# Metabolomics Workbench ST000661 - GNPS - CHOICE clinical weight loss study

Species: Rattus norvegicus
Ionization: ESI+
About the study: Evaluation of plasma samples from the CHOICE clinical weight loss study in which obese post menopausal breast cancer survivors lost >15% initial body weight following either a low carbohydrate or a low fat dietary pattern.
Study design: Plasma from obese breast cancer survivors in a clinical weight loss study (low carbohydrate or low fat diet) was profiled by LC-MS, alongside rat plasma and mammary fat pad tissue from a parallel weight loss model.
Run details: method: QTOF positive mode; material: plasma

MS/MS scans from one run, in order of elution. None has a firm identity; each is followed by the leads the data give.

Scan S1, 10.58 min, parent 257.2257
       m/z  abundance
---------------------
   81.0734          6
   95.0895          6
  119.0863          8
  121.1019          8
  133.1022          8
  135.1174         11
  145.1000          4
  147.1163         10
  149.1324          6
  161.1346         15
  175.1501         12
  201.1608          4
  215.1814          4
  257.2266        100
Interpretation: Composition C19H29+; not identified further. This scan alone may not settle the call.

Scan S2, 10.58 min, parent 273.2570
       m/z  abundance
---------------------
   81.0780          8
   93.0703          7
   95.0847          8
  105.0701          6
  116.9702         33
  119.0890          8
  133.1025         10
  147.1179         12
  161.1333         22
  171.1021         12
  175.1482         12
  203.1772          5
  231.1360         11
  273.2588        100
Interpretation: Tentative composition C20H33+. This scan alone may not settle the call.

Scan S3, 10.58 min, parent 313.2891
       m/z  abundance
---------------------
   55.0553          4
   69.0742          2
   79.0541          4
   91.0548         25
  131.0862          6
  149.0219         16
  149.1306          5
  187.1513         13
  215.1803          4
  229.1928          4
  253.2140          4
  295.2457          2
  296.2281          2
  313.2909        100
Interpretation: Tentative composition C23H37+.

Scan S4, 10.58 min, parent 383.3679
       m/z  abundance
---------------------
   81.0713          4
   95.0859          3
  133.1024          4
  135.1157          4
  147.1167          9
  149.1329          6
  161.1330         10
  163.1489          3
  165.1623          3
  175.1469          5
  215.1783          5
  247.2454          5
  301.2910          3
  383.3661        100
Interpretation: Composition C28H47+; not identified further. This scan alone may not settle the call.

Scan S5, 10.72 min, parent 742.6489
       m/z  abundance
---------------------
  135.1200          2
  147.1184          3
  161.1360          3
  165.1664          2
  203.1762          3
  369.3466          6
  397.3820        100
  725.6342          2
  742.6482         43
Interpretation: Ion C51H84NO2+, likely [M+NH4]+ of C51H80O2; structure open. This scan alone may not settle the call.
Candidates for C51H80O2 [M+NH4]+, with the chance of each: SE 29:1/22:6, CCC=CCC=CCC=CCC=CCC=CCC=CCCC(=O)OC1CCC2(C)C(=CCC3C2CCC2(C)C(C(C)CCC(CC)C(C)C)CCC32)C1: 30%; not listed: 70%
Assigned peaks: 397.3820 C29H49+; 742.6482 precursor

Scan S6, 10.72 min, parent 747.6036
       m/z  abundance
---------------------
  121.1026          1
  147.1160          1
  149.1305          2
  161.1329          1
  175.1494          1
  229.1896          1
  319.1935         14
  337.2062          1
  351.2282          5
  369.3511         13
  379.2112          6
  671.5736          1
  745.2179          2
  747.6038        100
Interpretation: Tentative composition C51H80NaO2+. Another ion of the same compound would help confirm this.

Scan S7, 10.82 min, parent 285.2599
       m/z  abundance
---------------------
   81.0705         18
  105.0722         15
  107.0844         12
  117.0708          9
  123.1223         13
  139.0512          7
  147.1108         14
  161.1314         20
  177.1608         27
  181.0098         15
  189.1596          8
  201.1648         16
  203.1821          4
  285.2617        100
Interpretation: Low-mass fragments fit 117.0708 C9H9+, 81.0705 C6H9+. Formula: undetermined. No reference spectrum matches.

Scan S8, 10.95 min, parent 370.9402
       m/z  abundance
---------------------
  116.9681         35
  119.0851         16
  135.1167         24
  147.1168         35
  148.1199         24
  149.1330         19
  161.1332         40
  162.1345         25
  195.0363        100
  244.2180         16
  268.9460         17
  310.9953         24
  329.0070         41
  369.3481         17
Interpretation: Low-mass fragments fit 161.1332 C12H17+, 149.1330 C11H17+, 147.1168 C11H15+, 135.1167 C10H15+, 119.0851 C9H11+. Formula: undetermined. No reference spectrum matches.

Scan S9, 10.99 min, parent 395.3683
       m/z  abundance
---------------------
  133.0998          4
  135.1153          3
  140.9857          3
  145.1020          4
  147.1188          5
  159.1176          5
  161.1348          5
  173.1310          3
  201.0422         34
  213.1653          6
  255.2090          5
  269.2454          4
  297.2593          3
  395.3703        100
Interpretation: Low-mass fragments fit 159.1176 C12H15+, 145.1020 C11H13+. Formula: undetermined. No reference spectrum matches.

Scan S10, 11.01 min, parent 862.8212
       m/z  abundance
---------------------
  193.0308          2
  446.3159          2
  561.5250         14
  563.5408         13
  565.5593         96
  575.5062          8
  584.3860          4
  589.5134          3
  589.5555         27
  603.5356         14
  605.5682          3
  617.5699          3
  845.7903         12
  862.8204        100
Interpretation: Composition C55H108NO5+; not identified further. This scan alone may not settle the call.

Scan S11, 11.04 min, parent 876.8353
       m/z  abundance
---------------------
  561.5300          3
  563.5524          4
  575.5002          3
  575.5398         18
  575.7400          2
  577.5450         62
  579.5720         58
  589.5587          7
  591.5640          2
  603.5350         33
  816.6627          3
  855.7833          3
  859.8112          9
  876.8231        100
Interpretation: Tentative composition C56H110NO5+. This scan alone may not settle the call.
Assigned peaks: 575.5398 C38H71O3+; 579.5720 C38H75O3+; 589.5587 C39H73O3+; 859.8112 C56H107O5+ loss of NH3

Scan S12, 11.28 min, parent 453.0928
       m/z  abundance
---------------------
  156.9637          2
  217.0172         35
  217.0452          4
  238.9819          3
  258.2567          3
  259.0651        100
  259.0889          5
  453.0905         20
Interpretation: Tentative formulas, best first: C14H21N4O11S+, score 0.08. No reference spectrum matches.

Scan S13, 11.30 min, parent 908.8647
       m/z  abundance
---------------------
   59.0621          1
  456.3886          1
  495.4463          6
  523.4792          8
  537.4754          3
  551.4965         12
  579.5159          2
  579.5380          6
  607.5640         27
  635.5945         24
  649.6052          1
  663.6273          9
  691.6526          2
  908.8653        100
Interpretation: Composition C57H114NO6+; not identified further. Likely class: Glycerolipids. This scan alone may not settle the call.
Assigned peaks: 495.4463 C34H57NO+•; 579.5380 C37H71O4+; 607.5640 C39H75O4+; 663.6273 C43H83O4+; 908.8653 precursor

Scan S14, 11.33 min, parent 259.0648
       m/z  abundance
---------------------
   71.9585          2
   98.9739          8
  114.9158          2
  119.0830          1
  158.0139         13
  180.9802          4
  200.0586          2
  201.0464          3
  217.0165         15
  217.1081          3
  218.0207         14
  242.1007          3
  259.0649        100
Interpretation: Reads as iron adduct ion (FeC13H17NO+).

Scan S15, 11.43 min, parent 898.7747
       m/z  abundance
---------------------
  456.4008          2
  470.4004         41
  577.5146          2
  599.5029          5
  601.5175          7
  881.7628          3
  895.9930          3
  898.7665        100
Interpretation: Tentative composition C57H102NO6+. What was isolated is the M+2 isotope of that ion.

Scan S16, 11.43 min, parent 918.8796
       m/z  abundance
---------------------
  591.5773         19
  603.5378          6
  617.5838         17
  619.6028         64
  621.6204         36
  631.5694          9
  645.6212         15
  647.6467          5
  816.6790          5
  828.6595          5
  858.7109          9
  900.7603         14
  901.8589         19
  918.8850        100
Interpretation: Tentative composition C59H116NO5+.
Assigned peaks: 619.6028 C41H79O3+; 621.6204 C41H81O3+; 645.6212 C43H81O3+; 901.8589 C59H113O5+ loss of NH3; 918.8850 precursor

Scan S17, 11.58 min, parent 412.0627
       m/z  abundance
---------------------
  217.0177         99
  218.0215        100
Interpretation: Tentative formulas, best first: C15H14N3O11+, score 0.44. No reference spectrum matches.

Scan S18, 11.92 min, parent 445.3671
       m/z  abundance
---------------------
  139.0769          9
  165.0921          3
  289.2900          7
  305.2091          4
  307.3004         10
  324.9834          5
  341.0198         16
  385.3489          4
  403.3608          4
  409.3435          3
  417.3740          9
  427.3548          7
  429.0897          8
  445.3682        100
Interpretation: Reads as siloxane background ion. This scan alone may not settle the call.

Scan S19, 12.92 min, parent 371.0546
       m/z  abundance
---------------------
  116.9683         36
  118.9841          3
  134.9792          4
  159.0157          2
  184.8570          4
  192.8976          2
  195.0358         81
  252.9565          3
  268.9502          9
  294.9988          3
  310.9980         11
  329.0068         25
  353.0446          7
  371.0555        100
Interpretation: Reads as metal adduct ion.

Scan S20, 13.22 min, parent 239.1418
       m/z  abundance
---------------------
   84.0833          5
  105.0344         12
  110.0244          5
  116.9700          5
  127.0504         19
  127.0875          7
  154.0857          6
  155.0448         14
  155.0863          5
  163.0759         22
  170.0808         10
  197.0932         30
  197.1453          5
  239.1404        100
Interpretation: Low-mass fragments fit 127.0875 C6H11N2O+. Formula: undetermined. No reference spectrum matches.

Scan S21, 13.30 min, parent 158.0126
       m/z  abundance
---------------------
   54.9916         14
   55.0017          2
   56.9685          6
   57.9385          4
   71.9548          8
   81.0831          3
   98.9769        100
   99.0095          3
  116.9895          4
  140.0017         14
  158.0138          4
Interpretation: Reads as inorganic or metal-containing ion.

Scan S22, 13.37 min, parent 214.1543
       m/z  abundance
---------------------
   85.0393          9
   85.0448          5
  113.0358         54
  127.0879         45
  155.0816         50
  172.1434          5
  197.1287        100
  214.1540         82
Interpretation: Tentative composition C10H20N3O2+.
Assigned peaks: 85.0393 C3H5N2O+; 155.0816 C7H11N2O2+ loss of C3H9N; 197.1287 C10H17N2O2+ loss of NH3; 214.1540 precursor

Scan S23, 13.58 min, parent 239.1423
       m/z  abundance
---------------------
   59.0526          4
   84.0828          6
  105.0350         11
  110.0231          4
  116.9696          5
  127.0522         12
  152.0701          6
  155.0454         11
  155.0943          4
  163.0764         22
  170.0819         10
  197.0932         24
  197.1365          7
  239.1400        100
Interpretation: Formula: undetermined. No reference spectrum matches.
